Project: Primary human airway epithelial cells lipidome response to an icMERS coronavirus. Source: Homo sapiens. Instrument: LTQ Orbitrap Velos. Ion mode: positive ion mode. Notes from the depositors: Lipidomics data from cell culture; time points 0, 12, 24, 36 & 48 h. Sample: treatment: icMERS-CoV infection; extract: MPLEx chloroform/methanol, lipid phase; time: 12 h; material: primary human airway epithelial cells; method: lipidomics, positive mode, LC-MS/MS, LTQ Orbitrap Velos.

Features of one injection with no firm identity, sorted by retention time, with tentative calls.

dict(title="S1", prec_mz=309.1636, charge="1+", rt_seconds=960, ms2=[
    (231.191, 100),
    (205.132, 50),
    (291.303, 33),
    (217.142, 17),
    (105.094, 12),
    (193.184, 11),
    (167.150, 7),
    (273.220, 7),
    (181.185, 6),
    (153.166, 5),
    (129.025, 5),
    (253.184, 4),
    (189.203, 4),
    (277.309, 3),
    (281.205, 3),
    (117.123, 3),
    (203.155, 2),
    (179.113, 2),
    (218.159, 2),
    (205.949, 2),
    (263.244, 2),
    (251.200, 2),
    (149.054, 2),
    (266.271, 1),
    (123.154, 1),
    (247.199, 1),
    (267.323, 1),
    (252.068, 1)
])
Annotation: Composition C24H21+; not identified further. A better scan would help confirm this. Some main peaks are unassigned, so the spectrum may be mixed.

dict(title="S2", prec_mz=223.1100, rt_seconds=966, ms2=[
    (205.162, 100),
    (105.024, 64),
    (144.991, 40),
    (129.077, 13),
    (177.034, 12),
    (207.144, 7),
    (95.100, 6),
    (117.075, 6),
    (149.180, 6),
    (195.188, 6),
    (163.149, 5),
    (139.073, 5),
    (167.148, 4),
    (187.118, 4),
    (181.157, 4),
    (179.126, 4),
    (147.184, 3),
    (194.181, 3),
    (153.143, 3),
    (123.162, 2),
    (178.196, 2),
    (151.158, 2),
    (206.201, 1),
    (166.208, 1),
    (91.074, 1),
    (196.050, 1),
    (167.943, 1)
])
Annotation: Ion formula probably C16H15O+. A better scan would help confirm this. Some main peaks are unassigned, so the spectrum may be mixed.

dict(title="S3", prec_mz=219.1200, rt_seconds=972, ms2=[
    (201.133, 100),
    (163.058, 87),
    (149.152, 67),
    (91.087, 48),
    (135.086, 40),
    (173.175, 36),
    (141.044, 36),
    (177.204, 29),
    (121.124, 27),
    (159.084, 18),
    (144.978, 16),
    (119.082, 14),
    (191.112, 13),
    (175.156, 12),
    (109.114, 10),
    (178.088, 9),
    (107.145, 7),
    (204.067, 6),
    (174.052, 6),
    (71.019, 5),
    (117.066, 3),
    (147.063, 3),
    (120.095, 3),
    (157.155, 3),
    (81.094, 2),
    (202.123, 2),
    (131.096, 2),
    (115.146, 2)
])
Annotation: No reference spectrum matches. No confident formula. Precursor loses C4H8 to 163.058. By mass alone: 91.087 C3H11N2O+.

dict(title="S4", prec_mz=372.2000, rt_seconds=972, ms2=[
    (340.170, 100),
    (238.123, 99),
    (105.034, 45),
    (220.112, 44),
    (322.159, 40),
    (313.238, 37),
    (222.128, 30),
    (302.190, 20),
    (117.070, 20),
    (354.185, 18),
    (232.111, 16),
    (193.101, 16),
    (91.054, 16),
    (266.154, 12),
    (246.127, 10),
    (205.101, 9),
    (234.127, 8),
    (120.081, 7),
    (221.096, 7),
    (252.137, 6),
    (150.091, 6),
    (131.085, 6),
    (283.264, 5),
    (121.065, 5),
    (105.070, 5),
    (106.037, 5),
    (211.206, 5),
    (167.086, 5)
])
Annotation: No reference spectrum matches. No confident formula. By mass alone: 131.085 C10H11+, 121.065 C8H9O+, 120.081 C8H10N+, 117.070 C9H9+, 105.070 C8H9+, 91.054 C7H7+.

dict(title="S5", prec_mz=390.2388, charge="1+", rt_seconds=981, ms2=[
    (306.181, 100, "C16H24N3O3+ loss of C5H8O"),
    (390.239, 42, "C21H32N3O4+ precursor"),
    (219.138, 10, "C14H19O2+"),
    (292.190, 3),
    (120.081, 2),
    (222.124, 2),
    (307.165, 2),
    (223.108, 2),
    (362.244, 2)
])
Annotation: Ion C21H32N3O4+, likely [M+H]+ of C21H31N3O4; structure open.

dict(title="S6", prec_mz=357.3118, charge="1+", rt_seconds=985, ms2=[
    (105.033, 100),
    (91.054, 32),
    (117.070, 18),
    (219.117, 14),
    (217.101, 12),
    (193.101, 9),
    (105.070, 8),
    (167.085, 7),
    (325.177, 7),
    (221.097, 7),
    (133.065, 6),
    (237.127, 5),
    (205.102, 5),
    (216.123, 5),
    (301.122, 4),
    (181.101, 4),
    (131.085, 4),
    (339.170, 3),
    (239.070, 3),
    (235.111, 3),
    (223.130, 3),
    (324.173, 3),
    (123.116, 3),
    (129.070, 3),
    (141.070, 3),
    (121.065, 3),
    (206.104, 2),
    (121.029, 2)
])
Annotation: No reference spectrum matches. Ranked ion formulas (unconfirmed): C20H41N2O3+, score 0.18. By mass alone: 117.070 C9H9+, 105.070 C8H9+, 91.054 C7H7+.

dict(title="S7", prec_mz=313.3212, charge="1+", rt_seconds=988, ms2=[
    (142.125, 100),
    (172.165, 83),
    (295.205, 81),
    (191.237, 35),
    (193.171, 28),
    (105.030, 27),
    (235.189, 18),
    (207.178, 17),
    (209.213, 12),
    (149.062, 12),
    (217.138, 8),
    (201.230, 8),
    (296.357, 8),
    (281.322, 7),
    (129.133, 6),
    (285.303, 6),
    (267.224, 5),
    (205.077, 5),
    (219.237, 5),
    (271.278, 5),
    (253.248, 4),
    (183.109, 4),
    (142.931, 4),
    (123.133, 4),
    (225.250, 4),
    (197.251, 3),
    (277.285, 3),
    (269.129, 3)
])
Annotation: Composition C19H41N2O+; not identified further. A better scan would help confirm this.

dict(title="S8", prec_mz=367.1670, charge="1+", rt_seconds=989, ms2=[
    (367.166, 100, "C21H23N2O4+ precursor"),
    (105.034, 13, "C7H5O+"),
    (247.111, 3, "C18H15O+"),
    (91.054, 2, "C7H7+"),
    (311.108, 2),
    (247.073, 2),
    (117.070, 1, "C9H9+"),
    (105.070, 1, "C8H9+"),
    (149.060, 1, "C9H9O2+"),
    (255.211, 1),
    (249.090, 1, "C17H13O2+"),
    (123.117, 1, "C9H15+"),
    (245.116, 1, "C15H17O3+"),
    (109.101, 1, "C8H13+"),
    (161.059, 1, "C10H9O2+"),
    (143.085, 1, "C11H11+"),
    (140.143, 1),
    (193.100, 1),
    (275.129, 1, "C16H19O4+ loss of C5H4N2"),
    (239.198, 1),
    (276.112, 1),
    (306.281, 1),
    (131.085, 1, "C10H11+"),
    (307.149, 1),
    (349.153, 1, "C21H21N2O3+ loss of H2O"),
    (95.086, 1, "C7H11+"),
    (121.102, 1, "C9H13+"),
    (205.101, 1, "C16H13+")
])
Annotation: Ion formula probably C21H23N2O4+.

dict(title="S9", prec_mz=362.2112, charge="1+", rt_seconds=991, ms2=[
    (302.191, 100, "C22H24N+ loss of C2H4O2"),
    (136.052, 95, "C8H8O2+•"),
    (91.054, 77, "C7H7+"),
    (270.185, 72, "C18H24NO+ loss of C6H4O"),
    (117.070, 56, "C9H9+"),
    (105.033, 54, "C7H5O+"),
    (232.112, 47, "C17H14N+"),
    (306.182, 43),
    (105.070, 41, "C8H9+"),
    (205.101, 38, "C16H13+"),
    (344.235, 38),
    (207.115, 32),
    (271.193, 31, "C18H25NO+•"),
    (208.120, 25),
    (193.102, 24, "C15H13+"),
    (123.116, 22, "C9H15+"),
    (129.070, 21, "C10H9+"),
    (181.101, 19, "C14H13+"),
    (326.306, 19),
    (99.045, 19, "C5H7O2+"),
    (97.065, 18, "C6H9O+"),
    (244.204, 18),
    (344.299, 17),
    (109.101, 17, "C8H13+"),
    (156.079, 16),
    (344.269, 16),
    (231.114, 16),
    (339.245, 15)
])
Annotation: Ion formula probably C24H28NO2+.

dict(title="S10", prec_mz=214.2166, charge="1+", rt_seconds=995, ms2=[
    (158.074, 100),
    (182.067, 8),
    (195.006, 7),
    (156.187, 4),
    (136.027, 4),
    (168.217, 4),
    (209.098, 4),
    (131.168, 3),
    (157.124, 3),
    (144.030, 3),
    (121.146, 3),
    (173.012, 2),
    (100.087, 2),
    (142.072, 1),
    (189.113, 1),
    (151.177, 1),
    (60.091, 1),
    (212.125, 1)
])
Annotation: Ion formula probably C13H28NO+. A better scan would help confirm this. Some main peaks are unassigned, so the spectrum may be mixed.

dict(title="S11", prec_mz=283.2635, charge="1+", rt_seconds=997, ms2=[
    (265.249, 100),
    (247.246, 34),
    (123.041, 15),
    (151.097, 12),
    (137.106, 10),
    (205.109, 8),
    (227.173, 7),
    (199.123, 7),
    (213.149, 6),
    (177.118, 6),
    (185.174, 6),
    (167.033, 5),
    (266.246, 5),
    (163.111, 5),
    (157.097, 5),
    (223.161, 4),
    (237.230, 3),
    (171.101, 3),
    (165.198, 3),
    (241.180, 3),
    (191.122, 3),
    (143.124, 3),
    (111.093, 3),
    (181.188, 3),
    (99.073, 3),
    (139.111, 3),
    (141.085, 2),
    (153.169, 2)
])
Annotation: Ion C18H35O2+, likely [M+H]+ of C18H34O2; structure open. Some main peaks are unassigned, so the spectrum may be mixed.

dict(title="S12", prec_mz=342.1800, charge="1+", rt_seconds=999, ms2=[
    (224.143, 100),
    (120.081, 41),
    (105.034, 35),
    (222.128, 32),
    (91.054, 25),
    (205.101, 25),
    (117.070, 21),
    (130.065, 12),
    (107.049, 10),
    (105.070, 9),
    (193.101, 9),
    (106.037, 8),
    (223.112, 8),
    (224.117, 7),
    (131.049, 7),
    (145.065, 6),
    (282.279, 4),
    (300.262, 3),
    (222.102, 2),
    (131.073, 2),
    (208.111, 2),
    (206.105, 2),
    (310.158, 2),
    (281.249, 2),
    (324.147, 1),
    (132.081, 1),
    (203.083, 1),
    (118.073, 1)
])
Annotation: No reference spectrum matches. Ranked ion formulas (unconfirmed): C19H24N3O3+, score 0.39. By mass alone: 130.065 C9H8N+, 120.081 C8H10N+, 117.070 C9H9+, 107.049 C7H7O+, 105.070 C8H9+, 91.054 C7H7+.

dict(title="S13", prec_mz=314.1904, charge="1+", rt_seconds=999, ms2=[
    (117.070, 100, "C9H9+"),
    (91.054, 28, "C7H7+"),
    (105.034, 16),
    (172.169, 15),
    (142.159, 14),
    (173.173, 13),
    (143.162, 12),
    (297.127, 7),
    (149.059, 6),
    (259.110, 6),
    (105.070, 4, "C8H9+"),
    (220.120, 4),
    (203.047, 3),
    (182.105, 3),
    (193.101, 3),
    (297.299, 2),
    (219.109, 2),
    (181.100, 2),
    (167.084, 2),
    (237.091, 2),
    (92.058, 2),
    (224.083, 2),
    (223.078, 2),
    (298.167, 2),
    (219.081, 2),
    (187.112, 2),
    (195.081, 1),
    (150.063, 1)
])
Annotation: Ion formula probably C23H24N+.

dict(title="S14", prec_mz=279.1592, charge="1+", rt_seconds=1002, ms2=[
    (149.023, 100, "C8H5O3+"),
    (161.060, 6, "C10H9O2+"),
    (261.221, 6),
    (155.143, 4),
    (95.086, 3),
    (105.033, 3),
    (109.102, 2),
    (91.054, 2),
    (243.210, 2),
    (137.132, 2),
    (121.102, 2),
    (135.081, 1),
    (133.064, 1),
    (123.116, 1),
    (189.061, 1),
    (131.085, 1),
    (107.086, 1),
    (157.065, 1),
    (137.096, 1),
    (105.070, 1),
    (173.130, 1)
])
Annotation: Ion C16H23O4+, likely [M+H]+ of C16H22O4; structure open.
Possible structures for C16H22O4 [M+H]+ (probability): Dibutyl phthalate, CCCCOC(=O)c1ccccc1C(=O)OCCCC (30%); Diisobutyl phthalate, CC(C)COC(=O)c1ccccc1C(=O)OCC(C)C (7%); MEHP, CCCCC(CC)COC(=O)c1ccccc1C(=O)O (5%); not listed (58%)

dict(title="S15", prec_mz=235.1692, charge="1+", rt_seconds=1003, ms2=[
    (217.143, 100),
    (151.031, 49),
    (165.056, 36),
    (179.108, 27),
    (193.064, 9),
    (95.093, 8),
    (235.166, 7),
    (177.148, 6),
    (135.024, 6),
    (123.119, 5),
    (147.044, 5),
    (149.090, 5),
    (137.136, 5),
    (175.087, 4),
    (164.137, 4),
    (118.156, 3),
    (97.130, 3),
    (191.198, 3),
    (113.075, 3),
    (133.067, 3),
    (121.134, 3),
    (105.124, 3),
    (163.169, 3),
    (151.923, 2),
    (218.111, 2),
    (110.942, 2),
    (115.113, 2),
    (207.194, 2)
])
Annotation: Composition C15H23O2+; not identified further. A better scan would help confirm this. Some main peaks are unassigned, so the spectrum may be mixed.

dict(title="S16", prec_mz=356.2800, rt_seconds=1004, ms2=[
    (222.128, 100),
    (227.128, 80, "C12H19O4+"),
    (324.175, 64),
    (165.091, 50, "C10H13O2+"),
    (121.065, 46, "C8H9O+"),
    (105.034, 44, "C7H5O+"),
    (91.054, 38, "C7H7+"),
    (117.070, 28, "C9H9+"),
    (205.101, 23),
    (207.117, 18),
    (105.070, 18, "C8H9+"),
    (129.070, 18, "C10H9+"),
    (133.086, 14),
    (120.081, 13),
    (130.065, 13),
    (320.204, 10),
    (106.036, 9),
    (220.112, 9),
    (134.097, 9),
    (338.185, 8),
    (233.119, 8),
    (232.111, 8),
    (235.112, 8),
    (139.075, 8, "C8H11O2+"),
    (181.102, 7, "C14H13+"),
    (286.009, 7),
    (338.132, 6),
    (338.302, 6)
])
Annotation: Ion C20H38NO4+, likely [M+NH4]+ of C20H34O4; structure open.
Possible structures for C20H34O4 [M+NH4]+ (probability): CC(C)(C)CC(C)(C)c1ccc(OCCOCCOCCO)cc1 (52%); not listed (48%)

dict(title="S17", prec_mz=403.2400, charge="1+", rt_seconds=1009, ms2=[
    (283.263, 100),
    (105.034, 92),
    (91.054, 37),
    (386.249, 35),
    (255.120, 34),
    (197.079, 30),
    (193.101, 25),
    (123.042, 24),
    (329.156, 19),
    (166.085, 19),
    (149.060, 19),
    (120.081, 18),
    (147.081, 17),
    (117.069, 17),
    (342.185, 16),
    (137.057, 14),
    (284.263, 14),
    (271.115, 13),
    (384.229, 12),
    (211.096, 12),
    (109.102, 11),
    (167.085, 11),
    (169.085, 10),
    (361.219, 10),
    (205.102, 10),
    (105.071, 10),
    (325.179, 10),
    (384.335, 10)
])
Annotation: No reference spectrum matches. No confident formula. By mass alone: 120.081 C8H10N+, 117.069 C9H9+, 109.102 C8H13+, 105.071 C8H9+, 91.054 C7H7+.

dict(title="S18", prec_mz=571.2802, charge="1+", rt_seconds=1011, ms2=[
    (227.200, 100, "C14H27O2+"),
    (228.204, 40),
    (184.073, 15, "C9H12O4+•"),
    (133.086, 6),
    (104.107, 5, "C5H14NO+"),
    (185.077, 4),
    (571.274, 3, "C34H39N2O6+ precursor"),
    (181.084, 3),
    (105.034, 3),
    (312.122, 2),
    (123.041, 2),
    (195.101, 2),
    (200.058, 2),
    (140.144, 2),
    (95.086, 2),
    (476.965, 1),
    (177.112, 1),
    (117.071, 1),
    (238.842, 1),
    (203.075, 1),
    (350.664, 1),
    (355.216, 1),
    (156.102, 1),
    (106.900, 1),
    (109.101, 1),
    (95.910, 1),
    (282.166, 1),
    (395.104, 1)
])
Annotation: Ion formula probably C34H39N2O6+. This spectrum alone may not be enough to confirm it.
Possible structures for C34H38N2O6 [M+H]+ (probability): O=C(C1C=CC(c2ccc3c(c2)OCO3)C(C=Cc2ccc3c(c2)OCO3)C1C(=O)N1CCCCC1)N1CCCCC1 (13%); O=C(C1C=CC(c2ccc3c(c2)OCO3)C(C(=O)N2CCCCC2)C1C=Cc1ccc2c(c1)OCO2)N1CCCCC1 (6%); not listed (81%)

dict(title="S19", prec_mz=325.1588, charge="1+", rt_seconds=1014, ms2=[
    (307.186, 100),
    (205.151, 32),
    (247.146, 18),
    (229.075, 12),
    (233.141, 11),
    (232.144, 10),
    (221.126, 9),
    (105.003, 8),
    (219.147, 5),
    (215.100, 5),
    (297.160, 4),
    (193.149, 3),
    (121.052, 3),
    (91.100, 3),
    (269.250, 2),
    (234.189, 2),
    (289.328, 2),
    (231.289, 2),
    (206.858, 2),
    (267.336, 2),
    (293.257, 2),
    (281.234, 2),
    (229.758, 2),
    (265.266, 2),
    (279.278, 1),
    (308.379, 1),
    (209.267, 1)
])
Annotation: Composition C24H21O+; not identified further. A better scan would help confirm this. Some main peaks are unassigned, so the spectrum may be mixed.
